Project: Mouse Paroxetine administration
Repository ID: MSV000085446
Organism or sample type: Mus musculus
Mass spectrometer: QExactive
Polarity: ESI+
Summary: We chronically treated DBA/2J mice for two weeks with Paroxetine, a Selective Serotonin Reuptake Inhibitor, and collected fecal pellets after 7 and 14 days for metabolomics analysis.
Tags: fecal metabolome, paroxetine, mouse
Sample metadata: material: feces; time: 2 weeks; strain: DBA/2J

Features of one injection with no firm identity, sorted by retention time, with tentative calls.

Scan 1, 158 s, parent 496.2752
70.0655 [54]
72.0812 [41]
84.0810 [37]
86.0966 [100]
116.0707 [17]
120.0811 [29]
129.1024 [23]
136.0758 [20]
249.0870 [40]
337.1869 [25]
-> Small ions: 116.0707 C5H10NO2+, 86.0966 C5H12N+, 84.0810 C5H10N+, 72.0812 C4H10N+, 70.0655 C4H8N+. Commonly read as 86.0966 (leucine or isoleucine immonium), 84.0810 (lysine or pipecolate immonium), 70.0655 (proline immonium), though other structures fit.

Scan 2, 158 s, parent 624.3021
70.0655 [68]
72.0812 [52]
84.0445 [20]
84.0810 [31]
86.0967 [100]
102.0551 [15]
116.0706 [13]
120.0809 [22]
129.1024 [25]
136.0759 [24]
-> Small ions: 116.0706 C5H10NO2+, 102.0551 C4H8NO2+, 86.0967 C5H12N+, 84.0810 C5H10N+, 84.0445 C4H6NO+, 72.0812 C4H10N+, 70.0655 C4H8N+. Commonly read as 86.0967 (leucine or isoleucine immonium), 84.0810 (lysine or pipecolate immonium), 84.0445 (glutamate or glutamine fragment), though other structures fit.

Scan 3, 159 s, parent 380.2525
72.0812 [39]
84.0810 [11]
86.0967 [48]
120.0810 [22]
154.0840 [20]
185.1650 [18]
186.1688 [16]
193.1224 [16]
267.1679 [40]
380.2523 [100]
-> Likely formula C18H35N3O4 ([M+Na]+, ion C18H35N3NaO4+).
Annotated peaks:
  380.2523 = precursor
  267.1679 = C12H24N2NaO3+
  193.1224 = C12H17O2+
  185.1650 = C10H21N2O+
  154.0840 = C6H13NNaO2+
  86.0967 = C5H12N+
  84.0810 = C5H10N+
  72.0812 = C4H10N+

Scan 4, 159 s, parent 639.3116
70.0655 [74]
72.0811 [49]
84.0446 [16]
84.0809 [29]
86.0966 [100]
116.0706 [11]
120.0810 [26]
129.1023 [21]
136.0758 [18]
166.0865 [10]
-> Small ions: 116.0706 C5H10NO2+, 86.0966 C5H12N+, 84.0809 C5H10N+, 84.0446 C4H6NO+, 72.0811 C4H10N+, 70.0655 C4H8N+. Commonly read as 86.0966 (leucine or isoleucine immonium), 84.0809 (lysine or pipecolate immonium), 84.0446 (glutamate or glutamine fragment), though other structures fit.

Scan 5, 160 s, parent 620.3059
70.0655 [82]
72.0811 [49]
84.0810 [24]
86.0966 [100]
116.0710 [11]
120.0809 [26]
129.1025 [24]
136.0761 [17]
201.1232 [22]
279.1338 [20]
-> Small ions: 116.0710 C5H10NO2+, 86.0966 C5H12N+, 84.0810 C5H10N+, 72.0811 C4H10N+, 70.0655 C4H8N+. Commonly read as 86.0966 (leucine or isoleucine immonium), 84.0810 (lysine or pipecolate immonium), 70.0655 (proline immonium), though other structures fit.

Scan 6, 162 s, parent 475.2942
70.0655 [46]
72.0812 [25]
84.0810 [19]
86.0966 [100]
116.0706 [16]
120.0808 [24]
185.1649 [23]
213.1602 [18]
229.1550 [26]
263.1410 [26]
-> Small ions: 116.0706 C5H10NO2+, 86.0966 C5H12N+, 84.0810 C5H10N+, 72.0812 C4H10N+, 70.0655 C4H8N+. Commonly read as 86.0966 (leucine or isoleucine immonium), 84.0810 (lysine or pipecolate immonium), 70.0655 (proline immonium), though other structures fit.

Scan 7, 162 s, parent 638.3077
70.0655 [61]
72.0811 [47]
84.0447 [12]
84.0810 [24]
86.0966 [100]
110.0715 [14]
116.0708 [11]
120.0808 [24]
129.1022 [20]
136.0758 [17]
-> Small ions: 116.0708 C5H10NO2+, 86.0966 C5H12N+, 84.0810 C5H10N+, 84.0447 C4H6NO+, 72.0811 C4H10N+, 70.0655 C4H8N+. Commonly read as 86.0966 (leucine or isoleucine immonium), 84.0810 (lysine or pipecolate immonium), 70.0655 (proline immonium), though other structures fit.

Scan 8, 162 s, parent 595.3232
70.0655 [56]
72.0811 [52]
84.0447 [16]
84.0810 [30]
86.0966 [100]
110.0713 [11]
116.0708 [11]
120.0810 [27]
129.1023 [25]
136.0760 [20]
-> Small ions: 116.0708 C5H10NO2+, 86.0966 C5H12N+, 84.0810 C5H10N+, 84.0447 C4H6NO+, 72.0811 C4H10N+, 70.0655 C4H8N+. Commonly read as 86.0966 (leucine or isoleucine immonium), 84.0810 (lysine or pipecolate immonium), 84.0447 (glutamate or glutamine fragment), though other structures fit. Formula candidates: C30H47N2O10+, score 0.09.

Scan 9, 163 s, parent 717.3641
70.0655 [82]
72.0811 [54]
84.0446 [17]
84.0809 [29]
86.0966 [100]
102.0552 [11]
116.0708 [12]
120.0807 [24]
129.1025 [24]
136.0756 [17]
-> Small ions: 116.0708 C5H10NO2+, 102.0552 C4H8NO2+, 86.0966 C5H12N+, 84.0809 C5H10N+, 84.0446 C4H6NO+, 72.0811 C4H10N+, 70.0655 C4H8N+. Commonly read as 86.0966 (leucine or isoleucine immonium), 84.0809 (lysine or pipecolate immonium), 84.0446 (glutamate or glutamine fragment), though other structures fit. Formula candidates: C30H57N2O17+, score 0.16.

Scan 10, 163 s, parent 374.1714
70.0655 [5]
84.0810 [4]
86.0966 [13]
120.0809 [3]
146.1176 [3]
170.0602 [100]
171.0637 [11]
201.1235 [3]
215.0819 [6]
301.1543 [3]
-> Likely formula C19H23N3O5 ([M+H]+, ion C19H24N3O5+).
Annotated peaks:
  215.0819 = C12H11N2O2+
  170.0602 = C11H8NO+
  86.0966 = C5H12N+
  70.0655 = C4H8N+

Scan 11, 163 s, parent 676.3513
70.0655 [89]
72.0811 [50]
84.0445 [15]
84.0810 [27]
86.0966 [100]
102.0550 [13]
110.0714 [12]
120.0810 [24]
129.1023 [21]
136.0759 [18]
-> Small ions: 102.0550 C4H8NO2+, 86.0966 C5H12N+, 84.0810 C5H10N+, 84.0445 C4H6NO+, 72.0811 C4H10N+, 70.0655 C4H8N+. Commonly read as 86.0966 (leucine or isoleucine immonium), 84.0810 (lysine or pipecolate immonium), 70.0655 (proline immonium), though other structures fit.

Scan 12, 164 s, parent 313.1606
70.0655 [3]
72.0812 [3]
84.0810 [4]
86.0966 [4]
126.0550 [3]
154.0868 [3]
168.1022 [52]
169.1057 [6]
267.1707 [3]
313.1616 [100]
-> Small ions: 154.0868 C8H12NO2+, 86.0966 C5H12N+, 84.0810 C5H10N+, 72.0812 C4H10N+, 70.0655 C4H8N+.

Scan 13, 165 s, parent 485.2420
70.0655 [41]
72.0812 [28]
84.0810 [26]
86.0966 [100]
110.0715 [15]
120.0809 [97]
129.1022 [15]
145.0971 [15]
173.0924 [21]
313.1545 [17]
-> Best ion formula, uncertain: C22H37N4O6S+. Another ion of the same compound would help confirm this.
Annotated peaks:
  313.1545 = C10H25N4O5S+
  173.0924 = C7H13N2O3+
  145.0971 = C6H13N2O2+
  110.0715 = C5H8N3+
  86.0966 = C5H12N+
  84.0810 = C5H10N+
  72.0812 = C4H10N+
  70.0655 = C4H8N+

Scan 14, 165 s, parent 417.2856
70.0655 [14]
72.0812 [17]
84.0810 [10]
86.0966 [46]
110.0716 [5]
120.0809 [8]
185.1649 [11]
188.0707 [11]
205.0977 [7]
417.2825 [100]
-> Small ions: 86.0966 C5H12N+, 84.0810 C5H10N+, 72.0812 C4H10N+, 70.0655 C4H8N+. Commonly read as 86.0966 (leucine or isoleucine immonium), 84.0810 (lysine or pipecolate immonium), 70.0655 (proline immonium), though other structures fit. Formula candidates: C23H37N4O3+, score 0.16.

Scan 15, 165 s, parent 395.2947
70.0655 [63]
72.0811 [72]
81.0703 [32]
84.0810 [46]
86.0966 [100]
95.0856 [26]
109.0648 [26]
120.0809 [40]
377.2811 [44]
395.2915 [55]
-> Small ions: 95.0856 C7H11+, 86.0966 C5H12N+, 84.0810 C5H10N+, 81.0703 C6H9+, 72.0811 C4H10N+, 70.0655 C4H8N+. Commonly read as 86.0966 (leucine or isoleucine immonium), 84.0810 (lysine or pipecolate immonium), 70.0655 (proline immonium), though other structures fit.

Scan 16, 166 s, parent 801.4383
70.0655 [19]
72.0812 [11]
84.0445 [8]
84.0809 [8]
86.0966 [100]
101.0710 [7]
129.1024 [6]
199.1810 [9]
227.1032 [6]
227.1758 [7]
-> Small ions: 101.0710 C4H9N2O+, 86.0966 C5H12N+, 84.0809 C5H10N+, 84.0445 C4H6NO+, 72.0812 C4H10N+, 70.0655 C4H8N+. Commonly read as 86.0966 (leucine or isoleucine immonium), 70.0655 (proline immonium), though other structures fit.

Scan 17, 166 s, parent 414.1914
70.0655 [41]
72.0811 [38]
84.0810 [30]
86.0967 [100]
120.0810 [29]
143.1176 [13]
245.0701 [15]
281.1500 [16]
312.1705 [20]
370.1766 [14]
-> Small ions: 86.0967 C5H12N+, 84.0810 C5H10N+, 72.0811 C4H10N+, 70.0655 C4H8N+. Commonly read as 86.0967 (leucine or isoleucine immonium), 84.0810 (lysine or pipecolate immonium), 70.0655 (proline immonium), though other structures fit.

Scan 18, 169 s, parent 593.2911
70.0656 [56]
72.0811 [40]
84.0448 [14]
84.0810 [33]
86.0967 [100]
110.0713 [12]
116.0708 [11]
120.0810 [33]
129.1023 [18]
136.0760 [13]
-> Small ions: 116.0708 C5H10NO2+, 86.0967 C5H12N+, 84.0810 C5H10N+, 84.0448 C4H6NO+, 72.0811 C4H10N+, 70.0656 C4H8N+. Commonly read as 86.0967 (leucine or isoleucine immonium), 84.0810 (lysine or pipecolate immonium), 70.0656 (proline immonium), though other structures fit.

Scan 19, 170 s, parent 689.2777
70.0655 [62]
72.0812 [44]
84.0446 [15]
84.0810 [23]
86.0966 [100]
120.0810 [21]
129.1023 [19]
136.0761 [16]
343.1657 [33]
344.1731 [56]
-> Small ions: 86.0966 C5H12N+, 84.0810 C5H10N+, 84.0446 C4H6NO+, 72.0812 C4H10N+, 70.0655 C4H8N+. Commonly read as 86.0966 (leucine or isoleucine immonium), 84.0810 (lysine or pipecolate immonium), 84.0446 (glutamate or glutamine fragment), though other structures fit.

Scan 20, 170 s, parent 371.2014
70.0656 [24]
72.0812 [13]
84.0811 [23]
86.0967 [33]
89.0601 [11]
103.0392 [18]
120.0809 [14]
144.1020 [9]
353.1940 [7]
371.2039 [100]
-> Small ions: 103.0392 C4H7O3+, 89.0601 C4H9O2+, 86.0967 C5H12N+, 84.0811 C5H10N+, 72.0812 C4H10N+, 70.0656 C4H8N+. Commonly read as 89.0601 (polyethylene glycol unit), 86.0967 (leucine or isoleucine immonium), 84.0811 (lysine or pipecolate immonium), though other structures fit. Formula candidates: C14H31N2O9+, score 0.38.

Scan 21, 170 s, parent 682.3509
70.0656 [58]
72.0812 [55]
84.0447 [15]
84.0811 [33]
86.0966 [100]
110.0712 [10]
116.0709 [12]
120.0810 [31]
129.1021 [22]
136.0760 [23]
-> Small ions: 116.0709 C5H10NO2+, 86.0966 C5H12N+, 84.0811 C5H10N+, 84.0447 C4H6NO+, 72.0812 C4H10N+, 70.0656 C4H8N+. Commonly read as 86.0966 (leucine or isoleucine immonium), 84.0811 (lysine or pipecolate immonium), 70.0656 (proline immonium), though other structures fit.

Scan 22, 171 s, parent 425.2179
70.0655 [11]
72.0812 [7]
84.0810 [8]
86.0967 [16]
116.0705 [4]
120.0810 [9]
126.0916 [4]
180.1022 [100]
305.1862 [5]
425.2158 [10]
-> Small ions: 86.0967 C5H12N+, 84.0810 C5H10N+, 72.0812 C4H10N+, 70.0655 C4H8N+. Commonly read as 86.0967 (leucine or isoleucine immonium), though other structures fit. Formula candidates: C23H29N4O4+, score 0.22.

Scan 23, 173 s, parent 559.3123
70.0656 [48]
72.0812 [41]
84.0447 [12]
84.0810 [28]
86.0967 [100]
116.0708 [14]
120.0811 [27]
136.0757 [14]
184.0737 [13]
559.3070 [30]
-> Small ions: 116.0708 C5H10NO2+, 86.0967 C5H12N+, 84.0810 C5H10N+, 84.0447 C4H6NO+, 72.0812 C4H10N+, 70.0656 C4H8N+. Commonly read as 84.0810 (lysine or pipecolate immonium), 70.0656 (proline immonium), though other structures fit.

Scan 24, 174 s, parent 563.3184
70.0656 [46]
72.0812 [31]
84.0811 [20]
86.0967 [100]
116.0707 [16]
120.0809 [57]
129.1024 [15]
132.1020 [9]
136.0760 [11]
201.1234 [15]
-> Best ion formula, uncertain: C27H43N6O7+. Another ion of the same compound would help confirm this.
Annotated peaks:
  201.1234 = C9H17N2O3+
  136.0760 = C8H10NO+
  132.1020 = C6H14NO2+
  116.0707 = C5H10NO2+
  86.0967 = C5H12N+
  84.0811 = C5H10N+
  72.0812 = C4H10N+
  70.0656 = C4H8N+

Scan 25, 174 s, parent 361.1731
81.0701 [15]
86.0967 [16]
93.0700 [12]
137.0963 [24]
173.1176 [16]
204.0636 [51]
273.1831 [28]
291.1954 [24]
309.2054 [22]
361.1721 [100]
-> Small ions: 93.0700 C7H9+, 86.0967 C5H12N+, 81.0701 C6H9+. Commonly read as 86.0967 (leucine or isoleucine immonium), though other structures fit.

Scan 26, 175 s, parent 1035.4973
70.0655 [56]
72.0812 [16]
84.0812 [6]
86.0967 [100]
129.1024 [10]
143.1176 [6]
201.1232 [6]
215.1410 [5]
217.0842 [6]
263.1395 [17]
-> Small ions: 86.0967 C5H12N+, 84.0812 C5H10N+, 72.0812 C4H10N+, 70.0655 C4H8N+. Commonly read as 86.0967 (leucine or isoleucine immonium), 70.0655 (proline immonium), though other structures fit.

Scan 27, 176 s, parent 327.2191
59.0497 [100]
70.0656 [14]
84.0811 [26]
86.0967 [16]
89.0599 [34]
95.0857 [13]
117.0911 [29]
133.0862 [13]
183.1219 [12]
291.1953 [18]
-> Small ions: 95.0857 C7H11+, 89.0599 C4H9O2+, 86.0967 C5H12N+, 84.0811 C5H10N+, 70.0656 C4H8N+, 59.0497 C3H7O+. Commonly read as 89.0599 (polyethylene glycol unit), 86.0967 (leucine or isoleucine immonium), 84.0811 (lysine or pipecolate immonium), though other structures fit.

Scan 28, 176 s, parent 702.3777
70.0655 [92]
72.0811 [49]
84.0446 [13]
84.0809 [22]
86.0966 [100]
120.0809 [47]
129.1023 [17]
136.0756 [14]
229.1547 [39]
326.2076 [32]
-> Small ions: 86.0966 C5H12N+, 84.0809 C5H10N+, 84.0446 C4H6NO+, 72.0811 C4H10N+, 70.0655 C4H8N+. Commonly read as 86.0966 (leucine or isoleucine immonium), 84.0809 (lysine or pipecolate immonium), 70.0655 (proline immonium), though other structures fit.

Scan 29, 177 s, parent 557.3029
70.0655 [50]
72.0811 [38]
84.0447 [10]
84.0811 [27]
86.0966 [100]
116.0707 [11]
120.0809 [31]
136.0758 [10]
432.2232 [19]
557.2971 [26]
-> Small ions: 116.0707 C5H10NO2+, 86.0966 C5H12N+, 84.0811 C5H10N+, 84.0447 C4H6NO+, 72.0811 C4H10N+, 70.0655 C4H8N+. Commonly read as 86.0966 (leucine or isoleucine immonium), 84.0811 (lysine or pipecolate immonium), 70.0655 (proline immonium), though other structures fit.

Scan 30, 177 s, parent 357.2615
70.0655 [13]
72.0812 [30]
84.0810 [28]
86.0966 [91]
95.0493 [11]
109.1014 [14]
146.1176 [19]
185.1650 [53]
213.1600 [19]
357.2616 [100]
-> Small ions: 109.1014 C8H13+, 86.0966 C5H12N+, 84.0810 C5H10N+, 72.0812 C4H10N+, 70.0655 C4H8N+. Commonly read as 86.0966 (leucine or isoleucine immonium), 84.0810 (lysine or pipecolate immonium), though other structures fit.
